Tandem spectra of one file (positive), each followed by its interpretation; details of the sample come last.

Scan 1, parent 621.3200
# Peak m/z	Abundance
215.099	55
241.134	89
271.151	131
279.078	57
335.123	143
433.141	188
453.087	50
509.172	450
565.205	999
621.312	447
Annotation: Ion formula C33H51O7P2+; adduct and structure open. This scan alone may not settle the call. Much of the strong signal is not assigned to this ion. Eluted at 43.6 min.

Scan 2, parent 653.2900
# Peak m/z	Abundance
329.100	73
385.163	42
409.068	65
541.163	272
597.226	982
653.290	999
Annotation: Formula candidates: C36H40F3N2O6+ 0.30. Losses from the precursor: C4H8 to 597.226. Eluted at 42.4 min.

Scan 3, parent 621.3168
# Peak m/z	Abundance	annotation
241.183	72	C14H25O3+
271.175	127
279.096	55
335.148	180
433.174	178	C23H31O4P2+
453.114	47
509.224	433	C26H39O6P2+
565.260	999	C29H43O7P2+ (loss of C4H8)
Annotation: Ion C33H51O7P2+, likely [M+H]+ of C33H50O7P2; structure open. This scan alone may not settle the call. (p = 0.89). Eluted at 42.5 min.
Possible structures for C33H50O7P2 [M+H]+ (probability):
  CC(C)(C)c1ccc(OP2OCC3(CO2)COP(=O)(Oc2ccc(C(C)(C)C)cc2C(C)(C)C)OC3)c(C(C)(C)C)c1 (29%)
  CC(C)(C)c1ccc(OP2(=O)OCC3(CO2)COP(=O)(c2ccc(C(C)(C)C)cc2C(C)(C)C)OC3)c(C(C)(C)C)c1 (in silico) (3%)
  none of these (68%)

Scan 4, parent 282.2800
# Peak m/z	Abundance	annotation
95.087	193	C7H11+
97.102	343	C7H13+
111.118	221	C8H15+
114.093	245	C6H12NO+
128.108	174	C7H14NO+
135.118	200	C10H15+
149.134	182	C11H17+
247.245	424	C18H31+ (loss of H2O + NH3)
265.255	336	C18H33O+ (loss of NH3)
282.282	999	C18H36NO+ precursor
Annotation: Tentatively the lipid FA 18:1 amide (C18H35NO, [M+H]+). (p = 0.53). Eluted at 42.5 min.

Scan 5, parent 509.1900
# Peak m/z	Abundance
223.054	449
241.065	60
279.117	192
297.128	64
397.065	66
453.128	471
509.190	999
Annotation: Likely metal adduct ion. (p = 0.66). Eluted at 42.0 min.

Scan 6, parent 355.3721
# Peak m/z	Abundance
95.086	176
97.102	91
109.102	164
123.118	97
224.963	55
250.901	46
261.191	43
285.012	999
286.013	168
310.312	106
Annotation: Likely siloxane background ion. (p = 0.95). Eluted at 43.4 min.

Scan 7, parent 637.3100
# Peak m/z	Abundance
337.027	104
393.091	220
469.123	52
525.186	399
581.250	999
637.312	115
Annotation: Formula candidates: C29H49O15+ 0.39. Losses from the precursor: C4H8 to 581.250. Eluted at 44.7 min.

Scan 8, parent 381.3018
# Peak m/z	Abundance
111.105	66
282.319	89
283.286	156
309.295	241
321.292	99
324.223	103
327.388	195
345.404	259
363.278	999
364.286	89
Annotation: Tentative composition C21H42NaO4+. Another ion of the same compound would help confirm this. Eluted at 44.3 min.

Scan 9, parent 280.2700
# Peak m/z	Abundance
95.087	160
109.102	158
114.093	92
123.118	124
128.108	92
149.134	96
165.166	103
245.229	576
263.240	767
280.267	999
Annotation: No annotation. Eluted at 44.4 min.

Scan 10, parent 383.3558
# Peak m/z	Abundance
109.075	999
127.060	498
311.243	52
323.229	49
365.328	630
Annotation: Tentative composition C24H47O3+. This scan alone may not settle the call. Much of the strong signal is not assigned to this ion. Eluted at 43.5 min.

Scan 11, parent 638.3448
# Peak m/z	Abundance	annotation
581.343	160
582.297	999
583.380	62
621.323	894	C33H51O7P2+ (loss of NH3)
Annotation: Tentative composition C33H54NO7P2+. Another ion of the same compound would help confirm this. (p = 0.67). Eluted at 44.6 min.

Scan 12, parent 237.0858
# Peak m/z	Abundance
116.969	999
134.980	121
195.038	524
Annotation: Probably not a sample metabolite as such: calcium adduct ion, CaC8H21O3S+. (p = 0.93). Eluted at 44.2 min.

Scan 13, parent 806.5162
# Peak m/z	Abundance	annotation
152.008	624	C3H3N3NaO3+
184.075	262
219.176	498
241.159	387
370.177	949
588.347	371
806.515	999	C48H69N3NaO6+ precursor
Annotation: Tentatively CC(C)Cc1cc(Cn2c(=O)n(Cc3cc(CC(C)C)c(O)c(C(C)(C)C)c3)c(=O)n(Cc3cc(CC(C)C)c(O)c(C(C)(C)C)c3)c2=O)cc(C(C)(C)C)c1O or a related isomer (C48H69N3O6, [M+Na]+). (p = 0.50). Eluted at 43.5 min.
Possible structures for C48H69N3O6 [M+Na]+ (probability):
  Irganox 3114, CC(C)(C)c1cc(Cn2c(=O)n(Cc3cc(C(C)(C)C)c(O)c(C(C)(C)C)c3)c(=O)n(Cc3cc(C(C)(C)C)c(O)c(C(C)(C)C)c3)c2=O)cc(C(C)(C)C)c1O (30%)
  CC(C)Cc1cc(Cn2c(=O)n(Cc3cc(CC(C)C)c(O)c(C(C)(C)C)c3)c(=O)n(Cc3cc(CC(C)C)c(O)c(C(C)(C)C)c3)c2=O)cc(C(C)(C)C)c1O (3%)
  none of these (67%)

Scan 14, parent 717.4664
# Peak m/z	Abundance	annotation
135.082	170	C9H11O+
135.977	71
136.069	55
184.075	178
191.145	999	C13H19O+
304.029	59
388.129	57
487.865	54
643.983	67
Annotation: Tentative composition C42H61N4O6+. Another ion of the same compound would help confirm this. (p = 0.55). Eluted at 44.5 min.

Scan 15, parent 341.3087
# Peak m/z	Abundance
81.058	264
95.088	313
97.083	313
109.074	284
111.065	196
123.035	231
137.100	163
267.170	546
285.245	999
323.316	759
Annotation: Ion formula C21H41O3+; adduct and structure open. This scan alone may not settle the call. Much of the strong signal is not assigned to this ion. Eluted at 42.9 min.

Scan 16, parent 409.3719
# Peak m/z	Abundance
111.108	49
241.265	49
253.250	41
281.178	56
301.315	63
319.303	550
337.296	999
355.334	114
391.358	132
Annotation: Ion formula C26H49O3+; adduct and structure open. This scan alone may not settle the call. Much of the strong signal is not assigned to this ion. Eluted at 42.5 min.

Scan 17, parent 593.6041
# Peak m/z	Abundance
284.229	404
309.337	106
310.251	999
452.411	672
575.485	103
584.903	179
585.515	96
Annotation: Tentative composition C38H77N2O2+. This scan alone may not settle the call. Much of the strong signal is not assigned to this ion. Eluted at 42.4 min.

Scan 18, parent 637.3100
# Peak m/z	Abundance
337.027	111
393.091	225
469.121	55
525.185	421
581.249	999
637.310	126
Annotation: Formula candidates: C29H49O15+ 0.44. Losses from the precursor: C4H8 to 581.249. Eluted at 43.7 min.

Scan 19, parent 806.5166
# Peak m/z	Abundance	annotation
152.008	651	C3H3N3NaO3+
184.075	218
219.176	496
241.159	387
370.178	999
588.347	362
806.516	946	C48H69N3NaO6+ precursor
Annotation: Tentatively CC(C)Cc1cc(Cn2c(=O)n(Cc3cc(CC(C)C)c(O)c(C(C)(C)C)c3)c(=O)n(Cc3cc(CC(C)C)c(O)c(C(C)(C)C)c3)c2=O)cc(C(C)(C)C)c1O or a related isomer (C48H69N3O6, [M+Na]+). Likely class: Benzene and substituted derivatives. (p = 0.51). Eluted at 44.6 min.
Possible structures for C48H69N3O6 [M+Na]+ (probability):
  Irganox 3114, CC(C)(C)c1cc(Cn2c(=O)n(Cc3cc(C(C)(C)C)c(O)c(C(C)(C)C)c3)c(=O)n(Cc3cc(C(C)(C)C)c(O)c(C(C)(C)C)c3)c2=O)cc(C(C)(C)C)c1O (30%)
  CC(C)Cc1cc(Cn2c(=O)n(Cc3cc(CC(C)C)c(O)c(C(C)(C)C)c3)c(=O)n(Cc3cc(CC(C)C)c(O)c(C(C)(C)C)c3)c2=O)cc(C(C)(C)C)c1O (3%)
  none of these (67%)

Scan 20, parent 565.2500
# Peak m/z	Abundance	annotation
215.145	291	C15H19O+
223.054	310
271.208	382	C19H27O+
279.117	546
327.339	77
335.180	311
377.095	120	C15H23O7P2+
453.127	340	C21H27O7P2+
509.190	999	C25H35O7P2+ (loss of C4H8)
565.253	851	C29H43O7P2+ precursor
Annotation: Tentative composition C29H43O7P2+. (p = 0.58). Eluted at 43.6 min.

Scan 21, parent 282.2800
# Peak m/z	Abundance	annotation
95.087	63	C7H11+
97.102	105	C7H13+
111.118	75	C8H15+
114.093	86	C6H12NO+
128.108	73	C7H14NO+
135.118	74	C10H15+
149.134	74	C11H17+
247.245	249	C18H31+ (loss of H2O + NH3)
265.256	258	C18H33O+ (loss of NH3)
282.282	999	C18H36NO+ precursor
Annotation: Tentatively the lipid FA 18:1 amide (C18H35NO, [M+H]+). (p = 0.53). Eluted at 43.6 min.

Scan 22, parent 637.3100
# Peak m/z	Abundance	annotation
337.027	148
393.090	259	C15H23O8P2+
469.122	64	C21H27O8P2+
525.185	443	C25H35O8P2+
581.249	999	C29H43O8P2+ (loss of C4H8)
637.309	114	C33H51O8P2+ precursor
Annotation: Tentative composition C33H51O8P2+. (p = 0.63). Eluted at 42.6 min.
Possible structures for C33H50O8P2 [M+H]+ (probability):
  CC(C)(C)c1ccc(OP2(=O)OCC3(CO2)COP(=O)(Oc2ccc(C(C)(C)C)cc2C(C)(C)C)OC3)c(C(C)(C)C)c1 (17%)
  none of these (83%)

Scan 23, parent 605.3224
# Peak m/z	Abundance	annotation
215.122	90
223.038	66
241.101	104
243.186	54
271.197	364
279.123	393
297.141	145
335.163	999
493.264	221
549.292	665	C30H47O5P2+ (loss of C3H4O)
Annotation: Ion formula C33H51O6P2+; adduct and structure open. This scan alone may not settle the call. (p = 0.97). Eluted at 44.0 min.

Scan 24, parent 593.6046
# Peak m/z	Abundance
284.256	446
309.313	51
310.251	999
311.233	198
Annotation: Tentative composition C38H77N2O2+. This scan alone may not settle the call. Eluted at 44.5 min.

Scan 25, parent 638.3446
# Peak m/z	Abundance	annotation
526.249	43	C26H42NO6P2+
581.298	151
582.275	999	C29H46NO7P2+ (loss of C4H8)
583.246	46
621.320	473	C33H51O7P2+ (loss of NH3)
Annotation: Tentative composition C33H54NO7P2+. Another ion of the same compound would help confirm this. (p = 0.59). Eluted at 43.6 min.

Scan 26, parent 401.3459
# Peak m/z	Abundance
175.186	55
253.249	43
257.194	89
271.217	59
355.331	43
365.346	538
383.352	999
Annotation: Tentative composition C27H45O2+. This scan alone may not settle the call. Much of the strong signal is not assigned to this ion. Eluted at 44.5 min.

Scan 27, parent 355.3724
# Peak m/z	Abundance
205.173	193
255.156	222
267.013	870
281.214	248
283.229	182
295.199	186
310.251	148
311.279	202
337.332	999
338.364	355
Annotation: Likely siloxane background ion. This scan alone may not settle the call. (p = 0.93). Eluted at 44.4 min.

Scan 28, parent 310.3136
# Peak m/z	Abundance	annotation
212.253	41
226.211	44
240.196	52
275.262	571
293.289	999	C20H37O+ (loss of NH3)
Annotation: Tentative composition C20H40NO+. (p = 0.59). Eluted at 42.1 min.

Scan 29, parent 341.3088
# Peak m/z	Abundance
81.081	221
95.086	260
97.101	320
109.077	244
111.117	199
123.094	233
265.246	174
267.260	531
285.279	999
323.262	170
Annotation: Ion formula C21H41O3+; adduct and structure open. This scan alone may not settle the call. Eluted at 43.9 min.

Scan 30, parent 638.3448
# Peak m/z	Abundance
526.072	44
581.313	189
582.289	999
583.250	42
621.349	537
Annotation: Tentative composition C33H54NO7P2+. Another ion of the same compound would help confirm this. Eluted at 42.5 min.

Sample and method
Organism: Mus musculus
Acquired on: LTQ Orbitrap Velos
Preparation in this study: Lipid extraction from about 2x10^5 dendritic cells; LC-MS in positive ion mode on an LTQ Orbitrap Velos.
Sample: method: lipidomics, positive mode, LTQ Orbitrap Velos; time: 12 h; material: dendritic cells; treatment: West Nile virus wild type (WNV-NY)
Data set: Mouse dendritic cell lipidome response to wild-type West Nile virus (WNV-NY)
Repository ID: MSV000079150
